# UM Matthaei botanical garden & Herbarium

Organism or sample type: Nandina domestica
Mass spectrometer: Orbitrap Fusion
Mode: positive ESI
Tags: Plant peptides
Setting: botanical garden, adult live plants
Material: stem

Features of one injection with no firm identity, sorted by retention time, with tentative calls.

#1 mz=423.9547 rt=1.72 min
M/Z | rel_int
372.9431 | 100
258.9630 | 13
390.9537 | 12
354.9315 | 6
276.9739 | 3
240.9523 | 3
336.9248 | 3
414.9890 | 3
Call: Likely inorganic or metal-containing ion. (p = 0.80)

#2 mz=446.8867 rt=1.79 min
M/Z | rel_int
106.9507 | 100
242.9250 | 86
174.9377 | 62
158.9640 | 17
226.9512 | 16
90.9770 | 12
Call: Likely inorganic or metal-containing ion. (p = 0.80)

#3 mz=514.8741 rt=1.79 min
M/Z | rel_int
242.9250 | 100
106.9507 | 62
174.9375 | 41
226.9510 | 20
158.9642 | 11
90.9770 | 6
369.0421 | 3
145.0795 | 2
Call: Likely inorganic or metal-containing ion. (p = 0.80)

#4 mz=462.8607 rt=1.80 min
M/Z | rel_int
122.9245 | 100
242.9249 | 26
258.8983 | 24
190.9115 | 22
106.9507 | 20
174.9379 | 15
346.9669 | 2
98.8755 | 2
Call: Likely inorganic or metal-containing ion. (p = 0.80)

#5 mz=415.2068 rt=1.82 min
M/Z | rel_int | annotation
273.0751 | 100 | 
361.1751 | 43 | C19H25N2O5+
72.0813 | 33 | C4H10N+
379.1857 | 26 | C19H27N2O6+
89.1077 | 24 | C4H13N2+
397.1965 | 23 | C19H29N2O7+
349.1744 | 22 | C18H25N2O5+
265.1534 | 17 | 
115.0867 | 16 | C5H11N2O+
289.1542 | 15 | C16H21N2O3+
343.1640 | 14 | C19H23N2O4+
177.0545 | 14 | 
344.1476 | 12 | C19H22NO5+
260.1274 | 11 | 
362.1595 | 11 | C19H24NO6+
326.1377 | 10 | C19H20NO4+
70.0657 | 9 | C4H8N+
307.1641 | 9 | C16H23N2O4+
245.0806 | 7 | 
291.0859 | 7 | 
331.1659 | 6 | C18H23N2O4+
255.0665 | 6 | 
415.2094 | 6 | precursor
98.0607 | 5 | C5H8NO+
272.0920 | 5 | 
272.1285 | 5 | C16H18NO3+
271.1439 | 4 | C16H19N2O2+
243.0656 | 4 | 
227.0706 | 4 | 
114.0919 | 3 | 
277.1552 | 3 | 
219.0660 | 3 | 
290.1376 | 3 | 
229.0863 | 2 | 
325.1550 | 2 | 
220.0974 | 2 | 
Call: Likely formula C19H30N2O8 ([M+H]+, ion C19H31N2O8+). (p = 0.82)

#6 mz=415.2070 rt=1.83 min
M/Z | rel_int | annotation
273.0751 | 100 | 
361.1749 | 46 | C19H25N2O5+
72.0813 | 39 | C4H10N+
397.1965 | 29 | C19H29N2O7+
379.1861 | 28 | C19H27N2O6+
89.1077 | 28 | C4H13N2+
349.1759 | 24 | C18H25N2O5+
115.0867 | 17 | C5H11N2O+
265.1541 | 17 | C14H21N2O3+
343.1646 | 15 | C19H23N2O4+
289.1539 | 14 | C16H21N2O3+
260.1278 | 13 | 
326.1385 | 12 | C19H20NO4+
177.0542 | 11 | 
307.1647 | 11 | C16H23N2O4+
362.1598 | 9 | C19H24NO6+
291.0854 | 9 | 
245.0805 | 9 | 
70.0657 | 8 | C4H8N+
344.1482 | 8 | C19H22NO5+
415.2072 | 8 | precursor
98.0602 | 8 | C5H8NO+
331.1646 | 7 | C18H23N2O4+
243.0656 | 6 | 
255.0648 | 6 | 
271.1436 | 5 | C16H19N2O2+
227.0694 | 5 | C14H11O3+
272.0917 | 5 | 
325.1541 | 4 | C19H21N2O3+
272.1281 | 4 | C16H18NO3+
277.1549 | 4 | 
229.0862 | 3 | 
114.0915 | 3 | 
220.0966 | 3 | 
361.1293 | 3 | 
380.1712 | 2 | 
Call: Likely formula C19H30N2O8 ([M+H]+, ion C19H31N2O8+). (p = 0.82)

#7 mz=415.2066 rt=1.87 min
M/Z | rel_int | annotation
273.0750 | 100 | 
72.0813 | 45 | C4H10N+
361.1747 | 43 | C19H25N2O5+
89.1077 | 32 | C4H13N2+
397.1959 | 27 | C19H29N2O7+
379.1854 | 25 | C19H27N2O6+
349.1754 | 20 | C18H25N2O5+
343.1642 | 18 | C19H23N2O4+
326.1380 | 18 | C19H20NO4+
115.0865 | 17 | C5H11N2O+
265.1540 | 16 | C14H21N2O3+
260.1268 | 12 | 
291.0854 | 12 | 
245.0800 | 12 | 
177.0542 | 11 | 
362.1584 | 11 | C19H24NO6+
344.1476 | 11 | C19H22NO5+
289.1541 | 11 | C16H21N2O3+
70.0656 | 10 | C4H8N+
307.1643 | 9 | C16H23N2O4+
255.0646 | 9 | 
272.0911 | 7 | 
331.1662 | 6 | 
98.0604 | 6 | C5H8NO+
415.2062 | 5 | precursor
243.0641 | 5 | 
272.1273 | 4 | C16H18NO3+
271.1431 | 4 | 
227.0694 | 4 | 
380.1693 | 3 | 
114.0914 | 3 | 
325.1537 | 3 | 
229.0847 | 3 | 
314.1381 | 3 | 
361.1297 | 3 | 
247.0959 | 3 | 
Call: Likely formula C19H30N2O8 ([M+H]+, ion C19H31N2O8+). (p = 0.82)

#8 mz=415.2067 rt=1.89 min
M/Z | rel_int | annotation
273.0751 | 100 | 
361.1753 | 39 | C19H25N2O5+
72.0813 | 36 | C4H10N+
379.1854 | 25 | C19H27N2O6+
89.1076 | 24 | C4H13N2+
397.1956 | 22 | C19H29N2O7+
349.1751 | 19 | C18H25N2O5+
289.1537 | 19 | C16H21N2O3+
115.0866 | 18 | C5H11N2O+
265.1534 | 15 | C14H21N2O3+
307.1652 | 14 | C16H23N2O4+
343.1651 | 14 | C19H23N2O4+
70.0656 | 12 | C4H8N+
362.1584 | 12 | C19H24NO6+
177.0544 | 11 | 
245.0807 | 11 | 
260.1274 | 10 | 
326.1383 | 10 | C19H20NO4+
344.1488 | 9 | C19H22NO5+
291.0844 | 9 | 
271.1433 | 8 | C16H19N2O2+
415.2104 | 8 | precursor
331.1640 | 6 | C18H23N2O4+
98.0603 | 6 | C5H8NO+
227.0697 | 6 | C14H11O3+
272.0920 | 5 | 
255.0649 | 5 | 
243.0646 | 5 | 
272.1282 | 4 | C16H18NO3+
277.1535 | 4 | 
325.1546 | 4 | 
114.0916 | 3 | 
380.1663 | 3 | 
229.0854 | 3 | 
247.0971 | 3 | 
249.0779 | 2 | 
Call: Likely formula C19H30N2O8 ([M+H]+, ion C19H31N2O8+). (p = 0.82)

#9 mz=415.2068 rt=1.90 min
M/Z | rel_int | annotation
273.0751 | 100 | 
361.1750 | 41 | C19H25N2O5+
72.0813 | 36 | C4H10N+
89.1076 | 24 | C4H13N2+
397.1962 | 24 | C19H29N2O7+
379.1856 | 22 | C19H27N2O6+
265.1538 | 18 | C14H21N2O3+
349.1745 | 15 | C18H25N2O5+
343.1633 | 14 | C16H25NO7+•
115.0865 | 14 | C5H11N2O+
307.1648 | 14 | C16H23N2O4+
289.1545 | 14 | C16H21N2O3+
326.1374 | 13 | C19H20NO4+
260.1278 | 12 | 
177.0542 | 11 | 
362.1584 | 11 | C19H24NO6+
245.0794 | 10 | 
291.0857 | 10 | 
70.0657 | 10 | C4H8N+
344.1483 | 8 | C19H22NO5+
243.0653 | 8 | 
415.2056 | 7 | precursor
255.0647 | 7 | 
331.1648 | 7 | C18H23N2O4+
98.0602 | 6 | C5H8NO+
227.0700 | 6 | C14H11O3+
271.1444 | 5 | C16H19N2O2+
325.1531 | 4 | 
272.1271 | 4 | C16H18NO3+
272.0907 | 4 | 
247.0953 | 4 | 
277.1541 | 3 | 
306.1557 | 3 | 
114.0918 | 3 | 
248.1277 | 2 | 
132.8965 | 2 | 
Call: Likely formula C19H30N2O8 ([M+H]+, ion C19H31N2O8+). (p = 0.82)

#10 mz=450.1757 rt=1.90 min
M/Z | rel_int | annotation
450.1750 | 100 | precursor
270.1117 | 65 | C16H16NO3+
177.0543 | 61 | 
271.0958 | 60 | C16H15O4+
288.1221 | 39 | C16H18NO4+
253.0856 | 31 | C16H13O3+
107.0492 | 28 | C7H7O+
135.0440 | 27 | C8H7O2+
137.0596 | 19 | C8H9O2+
433.1483 | 17 | C22H25O9+
432.1646 | 11 | C22H26NO8+
85.0288 | 11 | C4H5O2+
154.0859 | 9 | C8H12NO2+
149.0594 | 8 | C9H9O2+
194.0808 | 7 | C10H12NO3+
154.0497 | 6 | C7H8NO3+
127.0390 | 4 | C6H7O3+
243.1008 | 4 | C15H15O3+
119.0489 | 4 | C8H7O+
280.0808 | 4 | C13H14NO6+
136.0609 | 4 | C4H10NO4+
235.0745 | 3 | C16H11O2+
313.1055 | 3 | 
176.0705 | 3 | C10H10NO2+
145.0494 | 3 | C6H9O4+
164.0704 | 3 | C9H10NO2+
152.0704 | 3 | C8H10NO2+
123.0441 | 3 | 
97.0289 | 3 | 
262.8203 | 2 | 
151.0005 | 2 | 
79.9479 | 2 | 
354.9780 | 2 | 
Call: Likely formula C22H27NO9 ([M+H]+, ion C22H28NO9+). (p = 0.86)

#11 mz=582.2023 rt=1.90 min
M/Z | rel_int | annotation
259.0595 | 100 | C14H11O5+
277.0699 | 37 | C14H13O6+
325.0899 | 20 | 
275.0894 | 19 | 
245.0803 | 18 | C14H13O4+
247.0609 | 13 | 
249.0757 | 13 | C13H13O5+
261.0760 | 9 | C14H13O5+
289.0712 | 6 | C15H13O6+
213.0544 | 4 | C13H9O3+
355.1038 | 4 | 
540.0145 | 4 | 
363.2048 | 4 | 
207.0658 | 4 | 
216.2353 | 3 | 
Call: Likely formula C23H32O16 ([M+NH4]+, ion C23H36NO16+). A better scan would help confirm this. (p = 0.81)

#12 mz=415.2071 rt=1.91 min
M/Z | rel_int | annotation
273.0753 | 100 | 
361.1755 | 48 | C19H25N2O5+
72.0814 | 39 | C4H10N+
89.1078 | 27 | C4H13N2+
115.0867 | 26 | C5H11N2O+
349.1744 | 24 | C18H25N2O5+
379.1854 | 24 | C19H27N2O6+
289.1534 | 24 | C16H21N2O3+
397.1963 | 24 | C19H29N2O7+
343.1651 | 21 | C19H23N2O4+
265.1539 | 18 | C14H21N2O3+
307.1656 | 17 | C16H23N2O4+
326.1387 | 15 | C19H20NO4+
245.0803 | 13 | 
291.0862 | 13 | 
362.1589 | 11 | C19H24NO6+
344.1490 | 11 | C19H22NO5+
177.0548 | 11 | 
260.1270 | 10 | 
272.1267 | 9 | 
255.0658 | 8 | 
70.0656 | 8 | C4H8N+
331.1647 | 8 | C18H23N2O4+
415.2102 | 7 | precursor
98.0604 | 7 | C5H8NO+
227.0696 | 7 | C14H11O3+
271.1418 | 6 | 
272.0920 | 6 | 
243.0650 | 5 | 
299.7139 | 4 | 
219.0649 | 4 | C12H11O4+
277.1527 | 4 | 
272.9943 | 4 | 
140.0238 | 3 | 
Call: Likely formula C19H30N2O8 ([M+H]+, ion C19H31N2O8+). (p = 0.82)

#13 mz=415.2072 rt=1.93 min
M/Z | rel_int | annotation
273.0753 | 100 | 
361.1751 | 58 | C19H25N2O5+
72.0814 | 40 | C4H10N+
97.0286 | 34 | C5H5O2+
397.1993 | 29 | 
415.2097 | 29 | precursor
307.1634 | 28 | 
379.1863 | 26 | C19H27N2O6+
89.1077 | 25 | C4H13N2+
289.1550 | 25 | C16H21N2O3+
177.0543 | 22 | 
260.1275 | 21 | 
115.0864 | 20 | C5H11N2O+
265.1537 | 17 | C14H21N2O3+
70.0657 | 17 | C4H8N+
349.1751 | 16 | C18H25N2O5+
121.0284 | 16 | C7H5O2+
343.1637 | 15 | C19H23N2O4+
253.0969 | 14 | 
245.0804 | 12 | 
107.0492 | 12 | C7H7O+
291.0860 | 11 | 
344.1487 | 11 | C19H22NO5+
163.0387 | 11 | C9H7O3+
362.1585 | 11 | C19H24NO6+
326.1396 | 10 | 
243.0640 | 9 | 
164.0419 | 8 | 
98.0603 | 8 | C5H8NO+
331.1635 | 8 | 
253.0718 | 7 | 
220.0969 | 7 | C12H14NO3+
325.1549 | 7 | C19H21N2O3+
160.0755 | 7 | C10H10NO+
85.0288 | 7 | C4H5O2+
254.0806 | 6 | 
Call: Likely formula C19H30N2O8 ([M+H]+, ion C19H31N2O8+). (p = 0.80)

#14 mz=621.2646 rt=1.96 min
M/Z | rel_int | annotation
459.2116 | 100 | C24H31N2O7+
335.1596 | 58 | C17H23N2O5+
259.0961 | 40 | C15H15O4+
318.1333 | 27 | C17H20NO5+
621.2672 | 20 | precursor
85.0288 | 9 | C4H5O2+
537.2227 | 8 | C29H33N2O8+
501.2213 | 6 | C26H33N2O8+
265.1545 | 5 | C14H21N2O3+
288.1233 | 4 | C16H18NO4+
377.1709 | 4 | 
127.0393 | 4 | 
184.0967 | 4 | 
442.1847 | 3 | 
97.0288 | 3 | 
441.1914 | 3 | 
72.0814 | 3 | 
177.0541 | 3 | 
201.1233 | 2 | 
145.0493 | 2 | 
413.1664 | 2 | 
Call: Best ion formula, uncertain: C30H41N2O12+. Another ion of the same compound would help confirm this. (p = 0.63)

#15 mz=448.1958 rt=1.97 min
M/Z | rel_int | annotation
448.1957 | 100 | precursor
286.1430 | 80 | C17H20NO3+
269.1166 | 25 | C17H17O3+
107.0493 | 13 | C7H7O+
137.0598 | 4 | C8H9O2+
143.0488 | 3 | C10H7O+
85.0289 | 3 | 
175.0751 | 2 | 
237.0911 | 2 | 
178.0858 | 2 | 
265.1555 | 2 | 
Call: [M+H]+ of C23H29NO8; a weak lead is COc1cc2c(cc1O)C(Cc1ccc(OC3OC(CO)C(O)C(O)C3O)cc1)NCC2 or something close to it. Likely class: Isoquinolines and derivatives. (p = 0.52)

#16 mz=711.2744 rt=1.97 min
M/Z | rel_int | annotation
107.0493 | 100 | C7H7O+
443.1805 | 69 | C23H27N2O7+
311.0905 | 21 | C18H15O5+
425.1696 | 20 | C23H25N2O6+
72.0814 | 16 | C4H10N+
89.1078 | 14 | C4H13N2+
355.0804 | 11 | C19H15O7+
408.1420 | 5 | 
327.0862 | 4 | C18H15O6+
337.0702 | 4 | C19H13O6+
309.0758 | 4 | 
426.1528 | 3 | 
587.2255 | 2 | 
177.0540 | 2 | 
Call: Best ion formula, uncertain: C36H43N2O13+. (p = 0.68)
